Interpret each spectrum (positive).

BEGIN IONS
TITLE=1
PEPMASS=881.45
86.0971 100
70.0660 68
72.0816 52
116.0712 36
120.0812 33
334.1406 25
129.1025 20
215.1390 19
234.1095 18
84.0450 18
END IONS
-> Fragments with one fitting formula: 116.0712 C5H10NO2+, 86.0971 C5H12N+, 84.0450 C4H6NO+, 72.0816 C4H10N+, 70.0660 C4H8N+. Formula: undetermined. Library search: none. Elutes at 442 s.

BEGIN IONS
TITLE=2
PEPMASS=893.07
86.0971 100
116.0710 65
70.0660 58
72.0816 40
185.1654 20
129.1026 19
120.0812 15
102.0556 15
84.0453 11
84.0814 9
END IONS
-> Fragments with one fitting formula: 116.0710 C5H10NO2+, 102.0556 C4H8NO2+, 86.0971 C5H12N+, 84.0814 C5H10N+, 84.0453 C4H6NO+, 72.0816 C4H10N+, 70.0660 C4H8N+. Formula: undetermined. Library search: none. Elutes at 440 s.

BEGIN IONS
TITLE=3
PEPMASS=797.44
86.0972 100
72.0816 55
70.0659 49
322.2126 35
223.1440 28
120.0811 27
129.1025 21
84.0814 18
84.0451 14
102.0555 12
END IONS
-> Fragments with one fitting formula: 102.0555 C4H8NO2+, 86.0972 C5H12N+, 84.0814 C5H10N+, 84.0451 C4H6NO+, 72.0816 C4H10N+, 70.0659 C4H8N+. Formula: undetermined. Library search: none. Elutes at 447 s.

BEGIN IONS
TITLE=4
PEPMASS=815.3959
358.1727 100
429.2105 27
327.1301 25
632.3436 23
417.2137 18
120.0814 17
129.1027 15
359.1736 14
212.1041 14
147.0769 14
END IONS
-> Fragments with one fitting formula: 147.0769 C5H11N2O3+. Formula: undetermined. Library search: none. Elutes at 445 s.

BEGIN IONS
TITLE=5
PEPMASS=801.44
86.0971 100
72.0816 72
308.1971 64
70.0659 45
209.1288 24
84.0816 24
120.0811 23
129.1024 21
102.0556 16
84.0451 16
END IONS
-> Fragments with one fitting formula: 102.0556 C4H8NO2+, 86.0971 C5H12N+, 84.0816 C5H10N+, 84.0451 C4H6NO+, 72.0816 C4H10N+, 70.0659 C4H8N+. Formula: undetermined. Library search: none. Elutes at 453 s.

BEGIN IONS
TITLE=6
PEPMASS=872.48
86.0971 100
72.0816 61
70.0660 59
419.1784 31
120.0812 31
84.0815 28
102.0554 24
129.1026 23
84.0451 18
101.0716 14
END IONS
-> Fragments with one fitting formula: 102.0554 C4H8NO2+, 101.0716 C4H9N2O+, 86.0971 C5H12N+, 84.0815 C5H10N+, 84.0451 C4H6NO+, 72.0816 C4H10N+, 70.0660 C4H8N+. Formula: undetermined. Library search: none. Elutes at 442 s.

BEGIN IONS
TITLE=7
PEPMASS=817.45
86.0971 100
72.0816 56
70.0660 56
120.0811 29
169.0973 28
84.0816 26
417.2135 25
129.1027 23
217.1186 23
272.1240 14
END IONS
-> Fragments with one fitting formula: 86.0971 C5H12N+, 84.0816 C5H10N+, 72.0816 C4H10N+, 70.0660 C4H8N+. Formula: undetermined. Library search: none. Elutes at 452 s.

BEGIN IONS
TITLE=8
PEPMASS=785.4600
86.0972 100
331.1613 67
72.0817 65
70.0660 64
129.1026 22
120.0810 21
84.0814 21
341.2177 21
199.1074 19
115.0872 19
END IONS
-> Fragments with one fitting formula: 115.0872 C5H11N2O+, 86.0972 C5H12N+, 84.0814 C5H10N+, 72.0817 C4H10N+, 70.0660 C4H8N+. Formula: undetermined. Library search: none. Elutes at 440 s.

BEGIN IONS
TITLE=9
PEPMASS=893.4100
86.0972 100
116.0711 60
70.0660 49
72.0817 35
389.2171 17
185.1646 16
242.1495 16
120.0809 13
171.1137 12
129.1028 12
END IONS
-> Fragments with one fitting formula: 116.0711 C5H10NO2+, 86.0972 C5H12N+, 72.0817 C4H10N+, 70.0660 C4H8N+. Formula: undetermined. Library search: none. Elutes at 440 s.

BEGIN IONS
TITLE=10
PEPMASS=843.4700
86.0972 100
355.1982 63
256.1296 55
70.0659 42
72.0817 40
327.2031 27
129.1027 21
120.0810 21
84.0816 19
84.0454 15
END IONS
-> Fragments with one fitting formula: 86.0972 C5H12N+, 84.0816 C5H10N+, 84.0454 C4H6NO+, 72.0817 C4H10N+, 70.0659 C4H8N+. Formula: undetermined. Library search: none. Elutes at 449 s.

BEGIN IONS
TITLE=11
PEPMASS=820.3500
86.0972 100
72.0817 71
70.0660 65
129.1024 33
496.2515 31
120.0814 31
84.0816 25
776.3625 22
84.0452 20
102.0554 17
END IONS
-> Fragments with one fitting formula: 102.0554 C4H8NO2+, 86.0972 C5H12N+, 84.0816 C5H10N+, 84.0452 C4H6NO+, 72.0817 C4H10N+, 70.0660 C4H8N+. Formula: undetermined. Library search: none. Elutes at 441 s.

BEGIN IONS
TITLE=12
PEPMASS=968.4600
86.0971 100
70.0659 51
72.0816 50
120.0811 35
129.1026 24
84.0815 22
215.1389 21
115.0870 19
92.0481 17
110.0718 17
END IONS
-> Fragments with one fitting formula: 115.0870 C5H11N2O+, 86.0971 C5H12N+, 84.0815 C5H10N+, 72.0816 C4H10N+, 70.0659 C4H8N+. Formula: undetermined. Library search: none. Elutes at 442 s.

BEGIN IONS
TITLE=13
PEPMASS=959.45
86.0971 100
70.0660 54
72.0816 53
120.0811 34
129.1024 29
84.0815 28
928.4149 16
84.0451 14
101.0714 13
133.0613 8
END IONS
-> Fragments with one fitting formula: 101.0714 C4H9N2O+, 86.0971 C5H12N+, 84.0815 C5H10N+, 84.0451 C4H6NO+, 72.0816 C4H10N+, 70.0660 C4H8N+. Formula: undetermined. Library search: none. Elutes at 452 s.

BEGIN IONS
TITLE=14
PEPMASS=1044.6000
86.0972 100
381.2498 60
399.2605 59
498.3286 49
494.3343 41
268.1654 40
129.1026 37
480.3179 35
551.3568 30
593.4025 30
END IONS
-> Fragments with one fitting formula: 86.0972 C5H12N+. Formula: undetermined. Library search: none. Elutes at 446 s.

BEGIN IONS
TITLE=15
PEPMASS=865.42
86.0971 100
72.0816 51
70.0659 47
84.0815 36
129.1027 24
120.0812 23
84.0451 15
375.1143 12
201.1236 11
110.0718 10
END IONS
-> Fragments with one fitting formula: 86.0971 C5H12N+, 84.0815 C5H10N+, 84.0451 C4H6NO+, 72.0816 C4H10N+, 70.0659 C4H8N+. Formula: undetermined. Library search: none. Elutes at 445 s.

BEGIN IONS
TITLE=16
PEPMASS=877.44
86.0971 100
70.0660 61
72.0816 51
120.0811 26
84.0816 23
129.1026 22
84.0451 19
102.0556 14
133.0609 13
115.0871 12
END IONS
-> Fragments with one fitting formula: 115.0871 C5H11N2O+, 102.0556 C4H8NO2+, 86.0971 C5H12N+, 84.0816 C5H10N+, 84.0451 C4H6NO+, 72.0816 C4H10N+, 70.0660 C4H8N+. Formula: undetermined. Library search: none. Elutes at 450 s.

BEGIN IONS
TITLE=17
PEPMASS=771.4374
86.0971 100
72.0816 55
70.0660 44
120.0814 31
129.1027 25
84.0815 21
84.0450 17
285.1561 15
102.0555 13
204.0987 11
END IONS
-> Fragments with one fitting formula: 102.0555 C4H8NO2+, 86.0971 C5H12N+, 84.0815 C5H10N+, 84.0450 C4H6NO+, 72.0816 C4H10N+, 70.0660 C4H8N+. Formula: undetermined. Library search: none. Elutes at 446 s.

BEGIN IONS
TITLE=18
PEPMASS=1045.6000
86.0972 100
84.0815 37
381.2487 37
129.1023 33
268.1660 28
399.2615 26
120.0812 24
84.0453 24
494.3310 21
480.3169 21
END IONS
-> Fragments with one fitting formula: 86.0972 C5H12N+, 84.0815 C5H10N+, 84.0453 C4H6NO+. Formula: undetermined. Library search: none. Elutes at 447 s.

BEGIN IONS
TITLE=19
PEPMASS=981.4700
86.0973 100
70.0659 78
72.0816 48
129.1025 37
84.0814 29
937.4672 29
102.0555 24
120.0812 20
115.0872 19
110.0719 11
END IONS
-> Fragments with one fitting formula: 115.0872 C5H11N2O+, 102.0555 C4H8NO2+, 86.0973 C5H12N+, 84.0814 C5H10N+, 72.0816 C4H10N+, 70.0659 C4H8N+. Formula: undetermined. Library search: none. Elutes at 442 s.

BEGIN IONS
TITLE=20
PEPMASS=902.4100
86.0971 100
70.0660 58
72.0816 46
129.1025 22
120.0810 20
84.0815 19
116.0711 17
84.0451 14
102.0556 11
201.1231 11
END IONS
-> Fragments with one fitting formula: 116.0711 C5H10NO2+, 102.0556 C4H8NO2+, 86.0971 C5H12N+, 84.0815 C5H10N+, 84.0451 C4H6NO+, 72.0816 C4H10N+, 70.0660 C4H8N+. Formula: undetermined. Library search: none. Elutes at 448 s.

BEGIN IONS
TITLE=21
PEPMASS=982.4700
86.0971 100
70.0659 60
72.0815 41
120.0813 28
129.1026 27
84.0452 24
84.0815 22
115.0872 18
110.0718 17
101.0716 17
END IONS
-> Fragments with one fitting formula: 115.0872 C5H11N2O+, 101.0716 C4H9N2O+, 86.0971 C5H12N+, 84.0815 C5H10N+, 84.0452 C4H6NO+, 72.0815 C4H10N+, 70.0659 C4H8N+. Formula: undetermined. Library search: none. Elutes at 443 s.

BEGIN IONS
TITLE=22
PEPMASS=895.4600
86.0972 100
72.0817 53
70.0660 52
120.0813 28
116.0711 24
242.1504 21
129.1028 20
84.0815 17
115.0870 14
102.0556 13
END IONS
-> Fragments with one fitting formula: 116.0711 C5H10NO2+, 115.0870 C5H11N2O+, 102.0556 C4H8NO2+, 86.0972 C5H12N+, 84.0815 C5H10N+, 72.0817 C4H10N+, 70.0660 C4H8N+. Formula: undetermined. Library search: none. Elutes at 441 s.

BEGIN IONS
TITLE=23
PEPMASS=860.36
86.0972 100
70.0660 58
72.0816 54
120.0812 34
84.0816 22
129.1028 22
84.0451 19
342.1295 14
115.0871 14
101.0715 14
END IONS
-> Fragments with one fitting formula: 115.0871 C5H11N2O+, 101.0715 C4H9N2O+, 86.0972 C5H12N+, 84.0816 C5H10N+, 84.0451 C4H6NO+, 72.0816 C4H10N+, 70.0660 C4H8N+. Formula: undetermined. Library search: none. Elutes at 445 s.

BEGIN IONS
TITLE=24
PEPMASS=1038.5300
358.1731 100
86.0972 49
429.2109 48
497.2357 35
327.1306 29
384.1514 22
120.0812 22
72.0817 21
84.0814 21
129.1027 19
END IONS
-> Fragments with one fitting formula: 86.0972 C5H12N+, 84.0814 C5H10N+, 72.0817 C4H10N+. Formula: undetermined. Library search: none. Elutes at 448 s.

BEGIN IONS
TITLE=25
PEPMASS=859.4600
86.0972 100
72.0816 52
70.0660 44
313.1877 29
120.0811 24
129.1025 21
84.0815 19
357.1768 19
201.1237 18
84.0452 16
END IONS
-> Fragments with one fitting formula: 86.0972 C5H12N+, 84.0815 C5H10N+, 84.0452 C4H6NO+, 72.0816 C4H10N+, 70.0660 C4H8N+. Formula: undetermined. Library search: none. Elutes at 451 s.

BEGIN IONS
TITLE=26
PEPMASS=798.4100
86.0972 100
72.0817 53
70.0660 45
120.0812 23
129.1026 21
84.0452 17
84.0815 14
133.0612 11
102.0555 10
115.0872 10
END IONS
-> Fragments with one fitting formula: 115.0872 C5H11N2O+, 102.0555 C4H8NO2+, 86.0972 C5H12N+, 84.0815 C5H10N+, 84.0452 C4H6NO+, 72.0817 C4H10N+, 70.0660 C4H8N+. Formula: undetermined. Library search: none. Elutes at 450 s.

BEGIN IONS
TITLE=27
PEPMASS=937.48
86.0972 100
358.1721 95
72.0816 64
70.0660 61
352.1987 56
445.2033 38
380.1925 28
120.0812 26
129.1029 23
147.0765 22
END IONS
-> Fragments with one fitting formula: 147.0765 C5H11N2O3+, 86.0972 C5H12N+, 72.0816 C4H10N+, 70.0660 C4H8N+. Formula: undetermined. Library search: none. Elutes at 452 s.

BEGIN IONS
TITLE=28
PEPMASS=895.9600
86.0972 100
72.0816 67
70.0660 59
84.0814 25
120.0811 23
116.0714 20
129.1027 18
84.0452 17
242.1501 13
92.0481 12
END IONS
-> Fragments with one fitting formula: 116.0714 C5H10NO2+, 86.0972 C5H12N+, 84.0814 C5H10N+, 84.0452 C4H6NO+, 72.0816 C4H10N+, 70.0660 C4H8N+. Formula: undetermined. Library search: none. Elutes at 439 s.

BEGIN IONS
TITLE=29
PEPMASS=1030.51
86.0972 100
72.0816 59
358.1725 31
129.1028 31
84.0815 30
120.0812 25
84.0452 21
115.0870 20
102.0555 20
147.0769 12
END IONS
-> Fragments with one fitting formula: 147.0769 C5H11N2O3+, 115.0870 C5H11N2O+, 102.0555 C4H8NO2+, 86.0972 C5H12N+, 84.0815 C5H10N+, 84.0452 C4H6NO+, 72.0816 C4H10N+. Formula: undetermined. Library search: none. Elutes at 450 s.

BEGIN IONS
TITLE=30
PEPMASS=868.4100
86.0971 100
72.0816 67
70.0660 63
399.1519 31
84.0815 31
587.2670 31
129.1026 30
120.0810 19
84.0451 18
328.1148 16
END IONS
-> Fragments with one fitting formula: 86.0971 C5H12N+, 84.0815 C5H10N+, 84.0451 C4H6NO+, 72.0816 C4H10N+, 70.0660 C4H8N+. Formula: undetermined. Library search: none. Elutes at 443 s.

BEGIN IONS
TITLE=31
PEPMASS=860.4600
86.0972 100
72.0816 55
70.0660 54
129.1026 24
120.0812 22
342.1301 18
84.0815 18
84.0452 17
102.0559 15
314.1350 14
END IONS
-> Fragments with one fitting formula: 102.0559 C4H8NO2+, 86.0972 C5H12N+, 84.0815 C5H10N+, 84.0452 C4H6NO+, 72.0816 C4H10N+, 70.0660 C4H8N+. Formula: undetermined. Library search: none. Elutes at 444 s.

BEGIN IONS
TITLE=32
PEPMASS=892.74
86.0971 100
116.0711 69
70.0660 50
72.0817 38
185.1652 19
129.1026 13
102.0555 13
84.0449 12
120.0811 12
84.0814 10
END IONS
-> Fragments with one fitting formula: 116.0711 C5H10NO2+, 102.0555 C4H8NO2+, 86.0971 C5H12N+, 84.0814 C5H10N+, 84.0449 C4H6NO+, 72.0817 C4H10N+, 70.0660 C4H8N+. Formula: undetermined. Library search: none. Elutes at 439 s.

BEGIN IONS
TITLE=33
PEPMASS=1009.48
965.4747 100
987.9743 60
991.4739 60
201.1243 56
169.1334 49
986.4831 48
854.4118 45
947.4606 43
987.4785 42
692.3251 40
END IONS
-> Formula: undetermined. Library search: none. Elutes at 449 s.

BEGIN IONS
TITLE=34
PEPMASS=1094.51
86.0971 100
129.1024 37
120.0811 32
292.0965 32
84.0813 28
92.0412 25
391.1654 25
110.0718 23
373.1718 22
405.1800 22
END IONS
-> Fragments with one fitting formula: 110.0718 C5H8N3+, 86.0971 C5H12N+, 84.0813 C5H10N+. Formula: undetermined. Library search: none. Elutes at 453 s.

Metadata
Sample origin: Nostoc punctiforme
MS platform: Q Exactive
Preparation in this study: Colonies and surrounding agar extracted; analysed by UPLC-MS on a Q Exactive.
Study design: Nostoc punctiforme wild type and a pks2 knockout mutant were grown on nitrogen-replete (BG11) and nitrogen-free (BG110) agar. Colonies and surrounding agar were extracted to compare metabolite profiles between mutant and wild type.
Run details: genotype: pks2 knockout; strain: ATCC 29133 (PCC 73102)
Title: Nostoc punctiforme ATCC 29133
